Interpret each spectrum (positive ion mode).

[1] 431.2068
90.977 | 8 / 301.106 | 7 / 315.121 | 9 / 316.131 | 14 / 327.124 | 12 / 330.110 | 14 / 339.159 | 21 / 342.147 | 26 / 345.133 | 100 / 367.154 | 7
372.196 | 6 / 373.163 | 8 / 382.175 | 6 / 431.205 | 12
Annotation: Ion formula probably C24H31O7+. Retention time: 569 s.
Assigned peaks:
  m/z 431.205 precursor
  m/z 367.154 C22H23O5+ (loss of C2H8O2)
  m/z 345.133 C19H21O6+ (loss of C5H10O)
  m/z 342.147 C20H22O5+•
  m/z 339.159 C21H23O4+ (loss of C3H8O3)
  m/z 330.110 C18H18O6+•
  m/z 327.124 C19H19O5+ (loss of C5H12O2)
  m/z 316.131 C18H20O5+•
  m/z 301.106 C17H17O5+ (loss of C7H14O2)

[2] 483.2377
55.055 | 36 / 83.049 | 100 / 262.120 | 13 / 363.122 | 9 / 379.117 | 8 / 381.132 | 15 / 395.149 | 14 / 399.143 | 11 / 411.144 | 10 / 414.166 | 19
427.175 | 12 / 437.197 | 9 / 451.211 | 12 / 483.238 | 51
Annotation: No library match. Formula: undetermined. Neutral losses: CH4O to 451.211, C4H8 to 427.175. Low-mass fragments fit 83.049 C5H7O+. Retention time: 575 s.

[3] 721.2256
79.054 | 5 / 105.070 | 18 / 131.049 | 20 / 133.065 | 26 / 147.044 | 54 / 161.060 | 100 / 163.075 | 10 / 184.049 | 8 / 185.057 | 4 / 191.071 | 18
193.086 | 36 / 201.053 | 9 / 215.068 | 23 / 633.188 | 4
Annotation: [M+Na]+ of C39H38O12; best candidate, uncertain: Dadahol A, COc1cc(C(O)C(COC(=O)C=Cc2ccc(O)cc2)Oc2c(OC)cc(C=CCOC(=O)C=Cc3ccc(O)cc3)cc2OC)ccc1O. Retention time: 577 s.
Assigned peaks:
  m/z 215.068 C11H12NaO3+
  m/z 201.053 C10H10NaO3+
  m/z 193.086 C11H13O3+
  m/z 191.071 C11H11O3+
  m/z 185.057 C10H10NaO2+
  m/z 163.075 C10H11O2+
  m/z 161.060 C10H9O2+
  m/z 147.044 C9H7O2+
  m/z 133.065 C9H9O+
  m/z 131.049 C9H7O+
  m/z 105.070 C8H9+
  m/z 79.054 C6H7+
Chance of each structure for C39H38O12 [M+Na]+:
  Dadahol A, COc1cc(C(O)C(COC(=O)C=Cc2ccc(O)cc2)Oc2c(OC)cc(C=CCOC(=O)C=Cc3ccc(O)cc3)cc2OC)ccc1O: 0.64
  COc1cc(C(OC(=O)C=Cc2ccc(O)cc2)C(COC(=O)C=Cc2ccc(O)cc2)Oc2c(OC)cc(C=CCO)cc2OC)ccc1O (in silico): 0.03
  not listed: 0.33

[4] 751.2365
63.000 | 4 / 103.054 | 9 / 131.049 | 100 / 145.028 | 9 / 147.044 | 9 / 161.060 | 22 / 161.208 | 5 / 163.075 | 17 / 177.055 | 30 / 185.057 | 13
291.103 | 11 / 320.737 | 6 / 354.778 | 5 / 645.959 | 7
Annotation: Likely formula C40H40O13 ([M+Na]+, ion C40H40NaO13+). Retention time: 585 s.
Assigned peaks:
  m/z 185.057 C10H10NaO2+
  m/z 177.055 C10H9O3+
  m/z 163.075 C10H11O2+
  m/z 161.060 C10H9O2+
  m/z 147.044 C9H7O2+
  m/z 145.028 C9H5O2+
  m/z 131.049 C9H7O+
  m/z 103.054 C8H7+
Chance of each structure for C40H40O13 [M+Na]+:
  COc1cc(C=CC(=O)OCC=Cc2ccc(OC(COC(=O)C=Cc3ccc(O)c(OC)c3)C(O)c3ccc(O)c(OC)c3)c(OC)c2)ccc1O (in silico): 0.19
  not listed: 0.81

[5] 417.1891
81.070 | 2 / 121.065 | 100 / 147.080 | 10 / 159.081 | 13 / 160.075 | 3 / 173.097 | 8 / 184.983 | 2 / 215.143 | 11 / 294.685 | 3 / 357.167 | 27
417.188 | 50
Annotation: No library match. Ranked ion formulas (unconfirmed): C16H34O10P+ (score 0.21, explains 86%). Neutral losses: C2H4O2 to 357.167. Low-mass fragments fit 121.065 C8H9O+. Retention time: 630 s.

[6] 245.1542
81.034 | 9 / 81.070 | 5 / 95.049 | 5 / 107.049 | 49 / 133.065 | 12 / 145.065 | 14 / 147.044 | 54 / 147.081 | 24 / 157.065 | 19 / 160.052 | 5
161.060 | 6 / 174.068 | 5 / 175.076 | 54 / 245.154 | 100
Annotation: Ion formula probably C16H21O2+. Retention time: 635 s.
Assigned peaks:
  m/z 245.154 precursor
  m/z 175.076 C11H11O2+ (loss of C5H10)
  m/z 161.060 C10H9O2+ (loss of C6H12)
  m/z 157.065 C11H9O+ (loss of C5H12O)
  m/z 147.081 C10H11O+ (loss of C6H10O)
  m/z 147.044 C9H7O2+ (loss of C7H14)
  m/z 145.065 C10H9O+ (loss of C6H12O)
  m/z 133.065 C9H9O+ (loss of C7H12O)
  m/z 107.049 C7H7O+ (loss of C9H14O)
  m/z 95.049 C6H7O+ (loss of C10H14O)
  m/z 81.070 C6H9+ (loss of C10H12O2)
  m/z 81.034 C5H5O+ (loss of C11H16O)

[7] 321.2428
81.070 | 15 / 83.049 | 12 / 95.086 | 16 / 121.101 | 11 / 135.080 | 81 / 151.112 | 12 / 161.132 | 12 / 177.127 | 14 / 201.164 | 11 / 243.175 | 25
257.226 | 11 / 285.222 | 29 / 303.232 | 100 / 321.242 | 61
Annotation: [M+H]+ of C20H32O3; a weak lead is 12,15-Epoxy-13,14-dimethyloctadeca-12,14,16-trienoic acid, CC=Cc1oc(CCCCCCCCCCC(=O)O)c(C)c1C or something close to it. Retention time: 638 s.
Assigned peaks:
  m/z 321.242 precursor
  m/z 303.232 C20H31O2+ (loss of H2O)
  m/z 285.222 C20H29O+ (loss of 2 H2O)
  m/z 257.226 C19H29+ (loss of CH2O2 + H2O)
  m/z 243.175 C17H23O+ (loss of C3H10O2)
  m/z 201.164 C15H21+ (loss of C5H12O3)
  m/z 177.127 C12H17O+ (loss of C8H16O2)
  m/z 161.132 C12H17+ (loss of C8H16O3)
  m/z 151.112 C10H15O+ (loss of C10H18O2)
  m/z 135.080 C9H11O+ (loss of C11H22O2)
  m/z 121.101 C9H13+
  m/z 95.086 C7H11+
  m/z 83.049 C5H7O+
  m/z 81.070 C6H9+
Chance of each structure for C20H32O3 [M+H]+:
  12,15-Epoxy-13,14-dimethyloctadeca-12,14,16-trienoic acid, CC=Cc1oc(CCCCCCCCCCC(=O)O)c(C)c1C: 0.53
  6-Oxocativic acid, CC1=CC(=O)C2C(C)(C)CCCC2(C)C1CCC(C)CC(=O)O: 0.06
  not listed: 0.41

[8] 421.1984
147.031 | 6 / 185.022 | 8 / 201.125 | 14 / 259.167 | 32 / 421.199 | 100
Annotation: Likely formula C24H30O5 ([M+Na]+, ion C24H30NaO5+). Retention time: 647 s.
Assigned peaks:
  m/z 421.199 precursor
  m/z 259.167 C15H24NaO2+ (loss of C9H6O3)
  m/z 201.125 C12H18NaO+
  m/z 185.022 C9H6NaO3+
Chance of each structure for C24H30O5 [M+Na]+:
  Asacoumarin A, CC(C)=CCC(O)C(C)=CC(O)CC(C)=CCOc1ccc2ccc(=O)oc2c1: 0.07
  CC(=CCOc1ccc2ccc(=O)oc2c1)CCC=C(C)CCC(=O)C(C)(C)O: 0.05
  not listed: 0.88

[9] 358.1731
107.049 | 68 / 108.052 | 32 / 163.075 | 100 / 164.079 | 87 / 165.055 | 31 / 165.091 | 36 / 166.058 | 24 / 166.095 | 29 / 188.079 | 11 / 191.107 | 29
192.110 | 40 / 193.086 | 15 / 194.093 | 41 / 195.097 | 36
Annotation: Likely formula C21H24O5 ([M+H]+, ion C21H25O5+). The selected precursor is its M+1 isotope peak. Retention time: 652 s.

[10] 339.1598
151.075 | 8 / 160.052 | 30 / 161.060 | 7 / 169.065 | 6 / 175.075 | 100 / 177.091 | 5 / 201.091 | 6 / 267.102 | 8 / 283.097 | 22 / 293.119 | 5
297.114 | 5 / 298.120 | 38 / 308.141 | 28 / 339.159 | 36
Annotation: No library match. Ranked ion formulas (unconfirmed): C21H23O4+ (score 0.77, explains 77%). If C21H23O4+: fragments: 283.097 C17H15O4+, 267.102 C17H15O3+, 201.091 C13H13O2+, 177.091 C11H13O2+, 175.075 C11H11O2+, 169.065 C12H9O+, 161.060 C10H9O2+, 151.075 C9H11O2+. Neutral losses: C4H8 to 283.097. Retention time: 667 s.

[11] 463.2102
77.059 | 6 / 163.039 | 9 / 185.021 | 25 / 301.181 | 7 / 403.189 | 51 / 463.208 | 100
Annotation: Composition C26H32NaO6+; not identified further. This scan alone may not settle the call. Retention time: 697 s.
Assigned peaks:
  m/z 463.208 precursor
  m/z 403.189 C24H28NaO4+ (loss of C2H4O2)
  m/z 301.181 C19H25O3+ (loss of C7H7NaO3)
  m/z 185.021 C9H6NaO3+
  m/z 163.039 C9H7O3+
  m/z 77.059 C3H9O2+
Chance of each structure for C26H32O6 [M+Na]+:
  CC(=O)OC(C)(C)C(=O)CCC(C)=CCCC(C)=CCOc1ccc2ccc(=O)oc2c1: 0.17
  CC(=O)OC(C=C(C)C(O)CC=C(C)C)CC(C)=CCOc1ccc2ccc(=O)oc2c1: 0.06
  CC(=O)OC(C)(C)C(=O)CC=C(C)CCCC(C)=CCOc1ccc2ccc(=O)oc2c1: 0.03
  not listed: 0.74

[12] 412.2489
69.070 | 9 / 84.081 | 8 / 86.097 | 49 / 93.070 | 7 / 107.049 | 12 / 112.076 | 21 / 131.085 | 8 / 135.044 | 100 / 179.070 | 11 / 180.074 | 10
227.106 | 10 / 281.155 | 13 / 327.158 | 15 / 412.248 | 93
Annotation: Likely formula C25H33NO4 ([M+H]+, ion C25H34NO4+). Likely class: Benzodioxoles. Retention time: 700 s.
Assigned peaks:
  m/z 412.248 precursor
  m/z 327.158 C20H23O4+ (loss of C5H11N)
  m/z 227.106 C15H15O2+ (loss of C10H19NO2)
  m/z 179.070 C10H11O3+
  m/z 135.044 C8H7O2+
  m/z 131.085 C10H11+
  m/z 112.076 C6H10NO+
  m/z 107.049 C7H7O+
  m/z 93.070 C7H9+
  m/z 86.097 C5H12N+
  m/z 84.081 C5H10N+
  m/z 69.070 C5H9+

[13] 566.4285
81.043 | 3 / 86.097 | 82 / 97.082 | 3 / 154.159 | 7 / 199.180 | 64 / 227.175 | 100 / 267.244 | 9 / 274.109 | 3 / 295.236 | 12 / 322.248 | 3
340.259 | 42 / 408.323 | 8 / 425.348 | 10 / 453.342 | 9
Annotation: [M+H]+ of C30H55N5O5; a weak lead is Viscumamide, CCC(C)C1NC(=O)C(CC(C)C)NC(=O)C(C(C)CC)NC(=O)C(CC(C)C)NC(=O)C(CC(C)C)NC1=O or something close to it. Likely class: Carboxylic acids and derivatives. Retention time: 741 s.
Assigned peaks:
  m/z 453.342 C24H45N4O4+ (loss of C6H11NO)
  m/z 425.348 C23H45N4O3+ (loss of C7H11NO2)
  m/z 408.323 C23H42N3O3+ (loss of C7H14N2O2)
  m/z 340.259 C18H34N3O3+
  m/z 295.236 C15H29N5O+•
  m/z 267.244 C16H31N2O+
  m/z 227.175 C12H23N2O2+
  m/z 199.180 C11H23N2O+
  m/z 154.159 C10H20N+
  m/z 86.097 C5H12N+
Chance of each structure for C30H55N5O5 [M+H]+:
  CC(C)CC1NC(=O)C(CC(C)C)NC(=O)C(CC(C)C)NC(=O)C(CC(C)C)NC(=O)C(CC(C)C)NC1=O: 0.19
  Viscumamide, CCC(C)C1NC(=O)C(CC(C)C)NC(=O)C(C(C)CC)NC(=O)C(CC(C)C)NC(=O)C(CC(C)C)NC1=O: 0.13
  Clavatustide C, CCC(C)C1NC(=O)C(CC(C)C)NC(=O)C(CC(C)C)NC(=O)C(CC(C)C)NC(=O)C(C(C)CC)NC1=O: 0.07
  Cyclo-(L-Ile-Leu-Leu-Leu-Leu), CCC(C)C1NC(=O)C(CC(C)C)NC(=O)C(CC(C)C)NC(=O)C(CC(C)C)NC(=O)C(CC(C)C)NC1=O: 0.07
  not listed: 0.54

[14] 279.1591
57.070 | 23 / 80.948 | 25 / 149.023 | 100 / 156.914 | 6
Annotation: Likely formula C16H22O4 ([M+H]+, ion C16H23O4+). Likely class: Benzene and substituted derivatives. Retention time: 787 s.
Assigned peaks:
  m/z 149.023 C8H5O3+ (loss of C8H18O)
  m/z 57.070 C4H9+
Chance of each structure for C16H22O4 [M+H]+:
  O=C1CCC2(CC1)OOC1(O2)C2CC3CC(C2)CC1C3: 0.40
  Dibutyl phthalate, CCCCOC(=O)c1ccccc1C(=O)OCCCC: 0.11
  Diisobutyl phthalate, CC(C)COC(=O)c1ccccc1C(=O)OCC(C)C: 0.05
  not listed: 0.44

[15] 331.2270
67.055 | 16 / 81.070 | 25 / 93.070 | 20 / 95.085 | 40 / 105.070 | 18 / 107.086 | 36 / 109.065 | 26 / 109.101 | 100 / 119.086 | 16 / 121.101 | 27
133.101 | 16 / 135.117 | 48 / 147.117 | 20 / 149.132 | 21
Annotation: Composition C21H31O3+; not identified further. This scan alone may not settle the call. Retention time: 797 s.
Assigned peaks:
  m/z 149.132 C11H17+ (loss of C10H14O3)
  m/z 147.117 C11H15+ (loss of C10H16O3)
  m/z 135.117 C10H15+ (loss of C11H16O3)
  m/z 133.101 C10H13+ (loss of C11H18O3)
  m/z 121.101 C9H13+
  m/z 119.086 C9H11+
  m/z 109.101 C8H13+
  m/z 109.065 C7H9O+
  m/z 107.086 C8H11+
  m/z 105.070 C8H9+
  m/z 95.085 C7H11+
  m/z 93.070 C7H9+
  m/z 81.070 C6H9+
  m/z 67.055 C5H7+

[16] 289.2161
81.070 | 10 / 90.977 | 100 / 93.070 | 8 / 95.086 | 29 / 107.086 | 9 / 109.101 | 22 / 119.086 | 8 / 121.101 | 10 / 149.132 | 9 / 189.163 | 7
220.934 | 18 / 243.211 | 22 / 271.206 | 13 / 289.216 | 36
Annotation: Composition C19H29O2+; not identified further. Retention time: 801 s.

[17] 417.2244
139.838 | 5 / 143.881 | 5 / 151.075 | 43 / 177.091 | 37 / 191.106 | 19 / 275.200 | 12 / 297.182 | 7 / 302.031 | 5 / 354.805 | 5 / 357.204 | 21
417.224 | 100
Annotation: [M+Na]+ of C22H34O6; probably CCCCCC(CC(CCc1ccc(OC)c(OC)c1)OC(C)=O)OC(C)=O or a near isomer. Likely class: Fatty Acyls. Retention time: 805 s.
Assigned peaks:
  m/z 417.224 precursor
  m/z 357.204 C20H30NaO4+ (loss of C2H4O2)
  m/z 297.182 C18H26NaO2+ (loss of C4H8O4)
  m/z 191.106 C12H15O2+
  m/z 177.091 C11H13O2+
  m/z 151.075 C9H11O2+
Chance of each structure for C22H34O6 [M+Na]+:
  CCCCCC(CC(CCc1ccc(OC)c(OC)c1)OC(C)=O)OC(C)=O: 0.71
  not listed: 0.29

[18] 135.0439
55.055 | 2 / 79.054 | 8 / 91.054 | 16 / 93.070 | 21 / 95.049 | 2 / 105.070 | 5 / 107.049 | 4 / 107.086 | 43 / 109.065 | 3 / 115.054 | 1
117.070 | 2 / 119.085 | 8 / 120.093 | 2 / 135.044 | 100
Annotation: Composition C8H7O2+; not identified further. May be an in-source fragment. Retention time: 806 s.

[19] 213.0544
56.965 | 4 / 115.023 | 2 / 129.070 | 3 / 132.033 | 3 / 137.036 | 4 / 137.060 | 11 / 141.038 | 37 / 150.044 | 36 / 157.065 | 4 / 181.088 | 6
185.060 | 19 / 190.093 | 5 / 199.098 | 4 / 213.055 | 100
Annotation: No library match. Formula: undetermined. Neutral losses: CO to 185.060. Retention time: 810 s.

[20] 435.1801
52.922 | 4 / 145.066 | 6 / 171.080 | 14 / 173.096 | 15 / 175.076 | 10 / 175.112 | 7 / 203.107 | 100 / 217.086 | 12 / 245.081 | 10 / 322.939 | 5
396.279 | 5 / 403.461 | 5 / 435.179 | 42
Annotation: Ion formula probably C26H27O6+. Retention time: 811 s.
Assigned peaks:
  m/z 435.179 precursor
  m/z 245.081 C14H13O4+ (loss of C12H14O2)
  m/z 217.086 C13H13O3+
  m/z 203.107 C13H15O2+
  m/z 175.112 C12H15O+
  m/z 175.076 C11H11O2+
  m/z 173.096 C12H13O+
  m/z 171.080 C12H11O+
  m/z 145.066 C10H9O+

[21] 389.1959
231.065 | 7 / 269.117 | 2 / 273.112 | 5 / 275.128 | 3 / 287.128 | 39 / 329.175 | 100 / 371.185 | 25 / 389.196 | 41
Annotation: [M+H]+ of C22H28O6; a weak lead is CCCC(CC(=O)O)c1c(O)c2c(c3c1OC(C)(C)C=C3)OC(C)C(C)C2=O or something close to it. Likely class: Benzopyrans. Retention time: 816 s.
Assigned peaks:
  m/z 389.196 precursor
  m/z 371.185 C22H27O5+ (loss of H2O)
  m/z 329.175 C20H25O4+ (loss of C2H4O2)
  m/z 287.128 C17H19O4+ (loss of C5H10O2)
  m/z 273.112 C16H17O4+ (loss of C6H12O2)
  m/z 231.065 C13H11O4+ (loss of C9H18O2)
Chance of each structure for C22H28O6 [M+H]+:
  CCCC(CC(=O)O)c1c2c(c(O)c3c1OC(C)C(C)C3=O)C=CC(C)(C)O2: 0.27
  CCCC(CC(=O)O)c1c(O)c2c(c3c1OC(C)(C)C=C3)OC(C)C(C)C2=O: 0.17
  CCCC(CC(=O)O)C1=CC(C)(C)Oc2cc(O)c3c(c21)OC(C)C(C)C3=O: 0.03
  not listed: 0.53

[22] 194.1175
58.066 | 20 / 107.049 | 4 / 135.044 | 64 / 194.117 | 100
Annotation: [M]+ of C11H16NO2; best candidate, uncertain: (4-carboxyphenyl)methyl-trimethylazanium, C[N+](C)(C)Cc1ccc(C(=O)O)cc1. Retention time: 915 s.
Assigned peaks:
  m/z 194.117 precursor
  m/z 135.044 C8H7O2+ (loss of C3H9N)
  m/z 107.049 C7H7O+ (loss of C4H9NO)
  m/z 58.066 C3H8N+ (loss of C8H8O2)
Chance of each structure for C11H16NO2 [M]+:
  (4-carboxyphenyl)methyl-trimethylazanium, C[N+](C)(C)Cc1ccc(C(=O)O)cc1: 0.58
  (3-carboxyphenyl)methyl-trimethylazanium, C[N+](C)(C)Cc1cccc(C(=O)O)c1: 0.06
  not listed: 0.36

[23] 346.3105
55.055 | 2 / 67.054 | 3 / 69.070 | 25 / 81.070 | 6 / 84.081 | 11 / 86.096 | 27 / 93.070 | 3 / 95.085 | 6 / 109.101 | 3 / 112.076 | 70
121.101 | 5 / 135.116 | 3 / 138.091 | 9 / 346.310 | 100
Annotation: Likely formula C23H39NO ([M+H]+, ion C23H40NO+). Likely class: Piperidines. Retention time: 916 s.
Assigned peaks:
  m/z 346.310 precursor
  m/z 138.091 C8H12NO+
  m/z 135.116 C10H15+
  m/z 121.101 C9H13+
  m/z 112.076 C6H10NO+
  m/z 109.101 C8H13+
  m/z 95.085 C7H11+
  m/z 93.070 C7H9+
  m/z 86.096 C5H12N+
  m/z 84.081 C5H10N+
  m/z 81.070 C6H9+
  m/z 69.070 C5H9+
  m/z 67.054 C5H7+

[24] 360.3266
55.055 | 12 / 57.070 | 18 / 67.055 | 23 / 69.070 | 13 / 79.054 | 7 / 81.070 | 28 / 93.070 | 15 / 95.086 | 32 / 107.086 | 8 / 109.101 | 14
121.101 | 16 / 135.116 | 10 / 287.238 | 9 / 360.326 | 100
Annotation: Likely formula C24H41NO ([M+H]+, ion C24H42NO+). Retention time: 926 s.
Assigned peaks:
  m/z 360.326 precursor
  m/z 287.238 C20H31O+ (loss of C4H11N)
  m/z 135.116 C10H15+
  m/z 121.101 C9H13+
  m/z 109.101 C8H13+
  m/z 107.086 C8H11+
  m/z 95.086 C7H11+
  m/z 93.070 C7H9+
  m/z 81.070 C6H9+
  m/z 79.054 C6H7+
  m/z 69.070 C5H9+
  m/z 67.055 C5H7+
  m/z 57.070 C4H9+
  m/z 55.055 C4H7+

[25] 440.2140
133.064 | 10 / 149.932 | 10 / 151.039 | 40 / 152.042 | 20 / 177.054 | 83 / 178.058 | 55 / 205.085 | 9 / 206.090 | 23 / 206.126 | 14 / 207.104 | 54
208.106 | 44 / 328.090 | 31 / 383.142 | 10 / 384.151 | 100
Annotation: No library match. Formula: undetermined. Neutral losses: C4H8 to 384.151. Low-mass fragments fit 133.064 C9H9O+. Retention time: 929 s.

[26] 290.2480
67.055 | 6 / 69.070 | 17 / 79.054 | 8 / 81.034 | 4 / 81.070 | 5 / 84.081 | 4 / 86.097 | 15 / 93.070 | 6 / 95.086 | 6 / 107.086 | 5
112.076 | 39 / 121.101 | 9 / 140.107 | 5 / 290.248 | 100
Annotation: A weak lead: FA 14:3 amide of piperidine, C19H31NO, [M+H]+. Retention time: 933 s.
Assigned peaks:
  m/z 290.248 precursor
  m/z 140.107 C8H14NO+ (loss of C11H18)
  m/z 121.101 C9H13+ (loss of C10H19NO)
  m/z 112.076 C6H10NO+ (loss of C13H22)
  m/z 107.086 C8H11+ (loss of C11H21NO)
  m/z 95.086 C7H11+ (loss of C12H21NO)
  m/z 93.070 C7H9+ (loss of C12H23NO)
  m/z 86.097 C5H12N+
  m/z 84.081 C5H10N+
  m/z 81.070 C6H9+
  m/z 81.034 C5H5O+
  m/z 79.054 C6H7+
  m/z 69.070 C5H9+
  m/z 67.055 C5H7+

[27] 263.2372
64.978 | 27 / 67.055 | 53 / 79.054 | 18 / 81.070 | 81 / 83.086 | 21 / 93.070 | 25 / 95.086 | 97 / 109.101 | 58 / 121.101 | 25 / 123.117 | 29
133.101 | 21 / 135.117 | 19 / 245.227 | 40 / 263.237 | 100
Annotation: Composition C18H31O+; not identified further. Likely class: Fatty Acyls. Retention time: 933 s.
Assigned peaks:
  m/z 263.237 precursor
  m/z 245.227 C18H29+ (loss of H2O)
  m/z 135.117 C10H15+ (loss of C8H16O)
  m/z 133.101 C10H13+ (loss of C8H18O)
  m/z 123.117 C9H15+ (loss of C9H16O)
  m/z 121.101 C9H13+ (loss of C9H18O)
  m/z 109.101 C8H13+ (loss of C10H18O)
  m/z 95.086 C7H11+ (loss of C11H20O)
  m/z 93.070 C7H9+ (loss of C11H22O)
  m/z 83.086 C6H11+ (loss of C12H20O)
  m/z 81.070 C6H9+ (loss of C12H22O)
  m/z 79.054 C6H7+ (loss of C12H24O)
  m/z 67.055 C5H7+ (loss of C13H24O)

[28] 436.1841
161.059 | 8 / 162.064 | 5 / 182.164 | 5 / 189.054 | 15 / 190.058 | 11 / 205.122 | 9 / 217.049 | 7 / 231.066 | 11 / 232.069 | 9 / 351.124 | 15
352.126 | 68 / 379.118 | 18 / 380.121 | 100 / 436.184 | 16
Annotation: Composition C26H27O6+; not identified further. The selected precursor is its M+1 isotope peak. Retention time: 935 s.

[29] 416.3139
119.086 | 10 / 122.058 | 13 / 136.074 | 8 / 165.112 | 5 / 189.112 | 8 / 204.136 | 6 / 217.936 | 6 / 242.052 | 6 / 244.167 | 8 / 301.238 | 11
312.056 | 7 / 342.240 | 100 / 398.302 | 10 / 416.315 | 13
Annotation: Ion formula probably C24H43NNaO3+. This ion alone may not settle the call. Retention time: 944 s.
Assigned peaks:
  m/z 416.315 precursor
  m/z 398.302 C24H41NNaO2+ (loss of H2O)
  m/z 342.240 C20H33NNaO2+ (loss of C4H10O)
  m/z 244.167 C14H23NNaO+ (loss of C10H20O2)
  m/z 204.136 C11H19NNaO+
  m/z 136.074 C6H11NNaO+
  m/z 122.058 C5H9NNaO+
  m/z 119.086 C9H11+

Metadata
Acquired on: Q Exactive
Preparation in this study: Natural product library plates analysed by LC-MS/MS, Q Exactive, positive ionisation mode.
Sample: material: natural product library plate; method: Q Exactive, positive mode
Study: NIH NPAC ACONN Natural Products - Q-Exactive - Positive
Tags: Natural Products
Accession: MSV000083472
